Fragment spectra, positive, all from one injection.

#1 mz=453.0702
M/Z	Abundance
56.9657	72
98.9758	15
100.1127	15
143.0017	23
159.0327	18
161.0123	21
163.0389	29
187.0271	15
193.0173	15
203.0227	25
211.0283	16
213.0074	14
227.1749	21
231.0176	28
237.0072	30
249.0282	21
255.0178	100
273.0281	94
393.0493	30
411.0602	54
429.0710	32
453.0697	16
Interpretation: Likely calcium adduct ion: CaC18H21O11+. CE 27.5.

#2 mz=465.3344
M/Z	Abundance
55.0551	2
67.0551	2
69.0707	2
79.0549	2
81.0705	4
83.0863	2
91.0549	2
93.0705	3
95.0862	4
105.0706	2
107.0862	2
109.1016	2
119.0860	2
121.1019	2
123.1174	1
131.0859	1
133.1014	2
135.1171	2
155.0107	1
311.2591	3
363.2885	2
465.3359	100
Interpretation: Ion C29H46NaO3+, likely [M+Na]+ of C29H46O3; structure open. CE 27.5.
Peak formulas, by exact mass: 465.3359 precursor | 363.2885 C21H40NaO3+ | 311.2591 C19H35O3+ | 135.1171 C10H15+ | 133.1014 C10H13+ | 131.0859 C10H11+ | 123.1174 C9H15+ | 121.1019 C9H13+ | 119.0860 C9H11+ | 109.1016 C8H13+ | 107.0862 C8H11+ | 105.0706 C8H9+ | 95.0862 C7H11+ | 93.0705 C7H9+ | 91.0549 C7H7+ | 83.0863 C6H11+ | 81.0705 C6H9+ | 79.0549 C6H7+ | 69.0707 C5H9+ | 67.0551 C5H7+ | 55.0551 C4H7+

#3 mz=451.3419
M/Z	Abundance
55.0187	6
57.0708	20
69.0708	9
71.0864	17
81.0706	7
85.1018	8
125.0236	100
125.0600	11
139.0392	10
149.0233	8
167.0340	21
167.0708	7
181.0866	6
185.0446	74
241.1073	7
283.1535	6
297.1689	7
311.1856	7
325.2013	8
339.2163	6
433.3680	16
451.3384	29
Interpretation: Ion formula probably C27H47O5+. CE 27.5.
Peak formulas, by exact mass: 451.3384 precursor | 325.2013 C18H29O5+ | 311.1856 C17H27O5+ | 241.1073 C12H17O5+ | 185.0446 C8H9O5+ | 181.0866 C10H13O3+ | 167.0708 C9H11O3+ | 167.0340 C8H7O4+ | 149.0233 C8H5O3+ | 139.0392 C7H7O3+ | 125.0600 C7H9O2+ | 125.0236 C6H5O3+ | 85.1018 C6H13+ | 81.0706 C6H9+ | 71.0864 C5H11+ | 69.0708 C5H9+ | 57.0708 C4H9+ | 55.0187 C3H3O+

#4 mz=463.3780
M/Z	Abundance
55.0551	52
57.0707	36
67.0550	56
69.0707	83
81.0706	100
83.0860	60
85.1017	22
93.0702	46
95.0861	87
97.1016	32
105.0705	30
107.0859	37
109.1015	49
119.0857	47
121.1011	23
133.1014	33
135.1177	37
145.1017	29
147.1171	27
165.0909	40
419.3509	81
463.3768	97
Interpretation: Ion C29H51O4+, likely [M+H]+ of C29H50O4; structure open. CE 27.5.
Peak formulas, by exact mass: 463.3768 precursor | 165.0909 C10H13O2+ | 147.1171 C11H15+ | 145.1017 C11H13+ | 135.1177 C10H15+ | 133.1014 C10H13+ | 121.1011 C9H13+ | 119.0857 C9H11+ | 109.1015 C8H13+ | 107.0859 C8H11+ | 105.0705 C8H9+ | 97.1016 C7H13+ | 95.0861 C7H11+ | 93.0702 C7H9+ | 85.1017 C6H13+ | 83.0860 C6H11+ | 81.0706 C6H9+ | 69.0707 C5H9+ | 67.0550 C5H7+ | 57.0707 C4H9+ | 55.0551 C4H7+

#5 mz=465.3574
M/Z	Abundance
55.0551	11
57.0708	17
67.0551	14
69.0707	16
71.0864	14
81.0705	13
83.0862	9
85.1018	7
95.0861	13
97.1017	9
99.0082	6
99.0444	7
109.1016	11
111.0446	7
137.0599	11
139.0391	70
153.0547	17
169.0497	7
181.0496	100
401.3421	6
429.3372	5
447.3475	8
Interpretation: Ion C28H49O5+, likely [M+H]+ of C28H48O5; structure open. CE 27.5.
Peak formulas, by exact mass: 447.3475 C28H47O4+ (H2O lost) | 429.3372 C28H45O3+ (2 H2O lost) | 401.3421 C27H45O2+ (CH2O2 + H2O lost) | 181.0496 C9H9O4+ | 169.0497 C8H9O4+ | 153.0547 C8H9O3+ | 139.0391 C7H7O3+ | 137.0599 C8H9O2+ | 111.0446 C6H7O2+ | 109.1016 C8H13+ | 99.0444 C5H7O2+ | 99.0082 C4H3O3+ | 97.1017 C7H13+ | 95.0861 C7H11+ | 85.1018 C6H13+ | 83.0862 C6H11+ | 81.0705 C6H9+ | 71.0864 C5H11+ | 69.0707 C5H9+ | 67.0551 C5H7+ | 57.0708 C4H9+ | 55.0551 C4H7+

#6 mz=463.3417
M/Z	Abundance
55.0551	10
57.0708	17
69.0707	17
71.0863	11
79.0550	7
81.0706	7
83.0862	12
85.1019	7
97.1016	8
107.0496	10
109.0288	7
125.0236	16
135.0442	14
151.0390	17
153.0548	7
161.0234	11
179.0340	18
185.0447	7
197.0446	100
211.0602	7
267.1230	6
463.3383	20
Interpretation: Ion formula probably C28H47O5+. CE 27.5.
Peak formulas, by exact mass: 463.3383 precursor | 267.1230 C14H19O5+ | 211.0602 C10H11O5+ | 197.0446 C9H9O5+ | 185.0447 C8H9O5+ | 179.0340 C9H7O4+ | 161.0234 C9H5O3+ | 153.0548 C8H9O3+ | 151.0390 C8H7O3+ | 135.0442 C8H7O2+ | 125.0236 C6H5O3+ | 109.0288 C6H5O2+ | 107.0496 C7H7O+ | 97.1016 C7H13+ | 85.1019 C6H13+ | 83.0862 C6H11+ | 81.0706 C6H9+ | 79.0550 C6H7+ | 71.0863 C5H11+ | 69.0707 C5H9+ | 57.0708 C4H9+ | 55.0551 C4H7+
Chance of each structure for C28H46O5 [M+H]+: COC1=C(OC)C(=O)C(CC=C(C)CCCC(C)CCCC(C)CCCC(C)C)=C(O)C1=O 0.10 | something else 0.90

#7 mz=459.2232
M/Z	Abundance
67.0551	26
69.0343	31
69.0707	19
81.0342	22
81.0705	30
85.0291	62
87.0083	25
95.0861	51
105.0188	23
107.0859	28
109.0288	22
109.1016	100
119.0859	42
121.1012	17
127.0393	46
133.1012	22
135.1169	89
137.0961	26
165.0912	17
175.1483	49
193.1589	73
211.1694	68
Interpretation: Tentatively CC1=CC(=O)CC(C)(C)C1CCC(C)OC1OC(COC(=O)CC(=O)O)C(O)C(O)C1O or a related isomer (C22H34O10, [M+H]+). Class: Fatty Acyls. CE 27.5.
Peak formulas, by exact mass: 211.1694 C13H23O2+ | 193.1589 C13H21O+ | 175.1483 C13H19+ | 165.0912 C10H13O2+ | 137.0961 C9H13O+ | 135.1169 C10H15+ | 133.1012 C10H13+ | 127.0393 C6H7O3+ | 121.1012 C9H13+ | 119.0859 C9H11+ | 109.1016 C8H13+ | 109.0288 C6H5O2+ | 107.0859 C8H11+ | 105.0188 C3H5O4+ | 95.0861 C7H11+ | 87.0083 C3H3O3+ | 85.0291 C4H5O2+ | 81.0705 C6H9+ | 81.0342 C5H5O+ | 69.0707 C5H9+ | 69.0343 C4H5O+ | 67.0551 C5H7+
Chance of each structure for C22H34O10 [M+H]+: CC1=CC(=O)CC(C)(C)C1CCC(C)OC1OC(COC(=O)CC(=O)O)C(O)C(O)C1O 0.66 | something else 0.34

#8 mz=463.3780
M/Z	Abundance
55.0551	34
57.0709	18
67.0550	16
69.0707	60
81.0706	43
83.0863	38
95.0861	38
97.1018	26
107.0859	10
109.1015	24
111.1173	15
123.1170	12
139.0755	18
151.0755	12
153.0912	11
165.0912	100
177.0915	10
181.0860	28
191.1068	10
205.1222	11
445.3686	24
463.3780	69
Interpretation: Tentatively Cc1c(C)c2c(c(C)c1O)CCC(C)(CCCC(C)CCCC(C)(O)CCCC(C)(C)O)O2 or a related isomer (C29H50O4, [M+H]+). Class: Prenol lipids. CE 27.5.
Peak formulas, by exact mass: 463.3780 precursor | 445.3686 C29H49O3+ (H2O lost) | 205.1222 C13H17O2+ | 191.1068 C12H15O2+ | 181.0860 C10H13O3+ | 177.0915 C11H13O2+ | 165.0912 C10H13O2+ | 153.0912 C9H13O2+ | 151.0755 C9H11O2+ | 139.0755 C8H11O2+ | 123.1170 C9H15+ | 111.1173 C8H15+ | 109.1015 C8H13+ | 107.0859 C8H11+ | 97.1018 C7H13+ | 95.0861 C7H11+ | 83.0863 C6H11+ | 81.0706 C6H9+ | 69.0707 C5H9+ | 67.0550 C5H7+ | 57.0709 C4H9+ | 55.0551 C4H7+
Chance of each structure for C29H50O4 [M+H]+: Cc1c(C)c2c(c(C)c1O)CCC(C)(CCCC(C)CCCC(C)(O)CCCC(C)(C)O)O2 0.14 | Cc1c(C)c2c(c(C)c1O)CCC(C)(CCCC(C)CC(O)CC(C)CCCC(C)(C)O)O2 0.05 | something else 0.81

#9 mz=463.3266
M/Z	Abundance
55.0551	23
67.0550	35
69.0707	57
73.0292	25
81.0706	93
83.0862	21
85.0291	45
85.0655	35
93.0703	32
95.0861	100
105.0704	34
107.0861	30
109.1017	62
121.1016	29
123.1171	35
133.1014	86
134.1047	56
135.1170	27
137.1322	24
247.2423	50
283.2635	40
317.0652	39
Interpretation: Precursor loses C6H12O6 to 283.2635. By mass alone: 135.1170 C10H15+, 133.1014 C10H13+, 123.1171 C9H15+, 121.1016 C9H13+, 109.1017 C8H13+, 107.0861 C8H11+, 105.0704 C8H9+, 95.0861 C7H11+, 93.0703 C7H9+. CE 27.5.

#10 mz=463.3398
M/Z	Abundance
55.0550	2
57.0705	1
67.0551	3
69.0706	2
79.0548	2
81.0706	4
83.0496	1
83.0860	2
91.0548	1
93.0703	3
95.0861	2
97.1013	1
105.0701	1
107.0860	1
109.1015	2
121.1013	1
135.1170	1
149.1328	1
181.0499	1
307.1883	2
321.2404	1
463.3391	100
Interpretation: By mass alone: 149.1328 C11H17+, 135.1170 C10H15+, 121.1013 C9H13+, 109.1015 C8H13+, 107.0860 C8H11+, 105.0701 C8H9+, 97.1013 C7H13+, 95.0861 C7H11+, 93.0703 C7H9+, 91.0548 C7H7+, 83.0860 C6H11+, 83.0496 C5H7O+, 79.0548 C6H7+. Commonly read as 91.0548 (benzyl or tropylium), though other structures fit. CE 27.5.

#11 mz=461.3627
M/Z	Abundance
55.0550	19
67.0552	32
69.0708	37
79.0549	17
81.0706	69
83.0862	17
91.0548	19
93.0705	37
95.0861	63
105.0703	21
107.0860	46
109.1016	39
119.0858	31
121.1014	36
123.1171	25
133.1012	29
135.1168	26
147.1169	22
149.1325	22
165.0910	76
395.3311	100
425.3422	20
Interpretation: Ion formula probably C29H49O4+. The call may need more than this one scan. CE 27.5.
Peak formulas, by exact mass: 425.3422 C29H45O2+ (2 H2O lost) | 395.3311 C28H43O+ (CH6O3 lost) | 165.0910 C10H13O2+ | 149.1325 C11H17+ | 147.1169 C11H15+ | 135.1168 C10H15+ | 133.1012 C10H13+ | 123.1171 C9H15+ | 121.1014 C9H13+ | 119.0858 C9H11+ | 109.1016 C8H13+ | 107.0860 C8H11+ | 105.0703 C8H9+ | 95.0861 C7H11+ | 93.0705 C7H9+ | 91.0548 C7H7+ | 83.0862 C6H11+ | 81.0706 C6H9+ | 79.0549 C6H7+ | 69.0708 C5H9+ | 67.0552 C5H7+ | 55.0550 C4H7+
Chance of each structure for C29H48O4 [M+H]+: 13'-carboxy-alpha-tocopherol, Cc1c(C)c2c(c(C)c1O)CCC(C)(CCCC(C)CCCC(C)CCCC(C)C(=O)O)O2 0.18 | something else 0.82

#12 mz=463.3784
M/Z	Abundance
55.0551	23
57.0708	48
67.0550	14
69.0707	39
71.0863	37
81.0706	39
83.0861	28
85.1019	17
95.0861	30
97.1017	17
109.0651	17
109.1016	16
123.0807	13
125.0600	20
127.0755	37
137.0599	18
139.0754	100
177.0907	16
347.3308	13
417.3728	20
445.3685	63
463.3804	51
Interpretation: Ion C29H51O4+, likely [M+H]+ of C29H50O4; structure open. CE 27.5.
Peak formulas, by exact mass: 463.3804 precursor | 445.3685 C29H49O3+ (H2O lost) | 417.3728 C28H49O2+ (CH2O2 lost) | 347.3308 C24H43O+ | 177.0907 C11H13O2+ | 139.0754 C8H11O2+ | 137.0599 C8H9O2+ | 127.0755 C7H11O2+ | 125.0600 C7H9O2+ | 123.0807 C8H11O+ | 109.1016 C8H13+ | 109.0651 C7H9O+ | 97.1017 C7H13+ | 95.0861 C7H11+ | 85.1019 C6H13+ | 83.0861 C6H11+ | 81.0706 C6H9+ | 71.0863 C5H11+ | 69.0707 C5H9+ | 67.0550 C5H7+ | 57.0708 C4H9+ | 55.0551 C4H7+
Chance of each structure for C29H50O4 [M+H]+: Alpha-Tocospiro A, CC(=O)C1(O)C(C)=C(C)C(=O)C12CCC(C)(CCCC(C)CCCC(C)CCCC(C)C)O2 0.15 | CC(=O)C12OC(C)(CCCC(C)CCCC(C)CCCC(C)C)CCC1(O)C(=O)C(C)=C2C 0.09 | CC1=C(CCC(C)(O)CCCC(C)CCCC(C)CCCC(C)C)C(=O)C2(C)OC2(C)C1=O 0.05 | CC1=C(C)C(=O)C2(C)OC(C)(CCCC(C)CCCC(C)CCCC(C)C)CCC2(O)C1=O 0.04 | CC1=C(C)C(=O)C2(CCC(C)(O)CCCC(C)CCCC(C)CCCC(C)C)OC2(C)C1=O 0.04 | something else 0.63

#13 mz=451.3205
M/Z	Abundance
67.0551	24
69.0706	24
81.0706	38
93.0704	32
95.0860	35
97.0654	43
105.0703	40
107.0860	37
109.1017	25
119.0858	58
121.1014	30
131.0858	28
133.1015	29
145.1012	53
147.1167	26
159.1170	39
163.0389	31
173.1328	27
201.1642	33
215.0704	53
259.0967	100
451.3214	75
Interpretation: By mass alone: 173.1328 C13H17+, 159.1170 C12H15+, 147.1167 C11H15+, 145.1012 C11H13+, 133.1015 C10H13+, 131.0858 C10H11+, 121.1014 C9H13+, 119.0858 C9H11+, 109.1017 C8H13+, 107.0860 C8H11+, 105.0703 C8H9+, 97.0654 C6H9O+, 95.0860 C7H11+, 93.0704 C7H9+. CE 27.5.

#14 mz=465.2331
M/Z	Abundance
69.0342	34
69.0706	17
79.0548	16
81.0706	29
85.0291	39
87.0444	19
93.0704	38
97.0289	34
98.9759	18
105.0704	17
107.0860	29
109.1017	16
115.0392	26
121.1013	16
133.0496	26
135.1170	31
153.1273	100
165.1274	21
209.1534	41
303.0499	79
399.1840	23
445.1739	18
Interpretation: Ion C21H37O11+, likely [M+H]+ of C21H36O11; structure open. CE 27.5.
Peak formulas, by exact mass: 209.1534 C13H21O2+ | 165.1274 C11H17O+ | 153.1273 C10H17O+ | 135.1170 C10H15+ | 133.0496 C5H9O4+ | 121.1013 C9H13+ | 115.0392 C5H7O3+ | 109.1017 C8H13+ | 107.0860 C8H11+ | 105.0704 C8H9+ | 97.0289 C5H5O2+ | 93.0704 C7H9+ | 87.0444 C4H7O2+ | 85.0291 C4H5O2+ | 81.0706 C6H9+ | 79.0548 C6H7+ | 69.0706 C5H9+ | 69.0342 C4H5O+

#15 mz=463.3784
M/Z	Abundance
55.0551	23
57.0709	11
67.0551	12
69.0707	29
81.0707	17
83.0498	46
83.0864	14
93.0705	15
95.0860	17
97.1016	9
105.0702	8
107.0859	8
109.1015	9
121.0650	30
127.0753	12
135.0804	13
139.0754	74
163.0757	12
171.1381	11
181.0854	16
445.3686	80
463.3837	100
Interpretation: Precursor loses H2O to 445.3686. By mass alone: 171.1381 C10H19O2+, 135.0804 C9H11O+, 127.0753 C7H11O2+, 121.0650 C8H9O+, 109.1015 C8H13+, 107.0859 C8H11+, 105.0702 C8H9+, 97.1016 C7H13+, 95.0860 C7H11+, 93.0705 C7H9+. CE 27.5.

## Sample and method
Organism listed for the study: Ilex latifolia
Instrument: Q Exactive
Project: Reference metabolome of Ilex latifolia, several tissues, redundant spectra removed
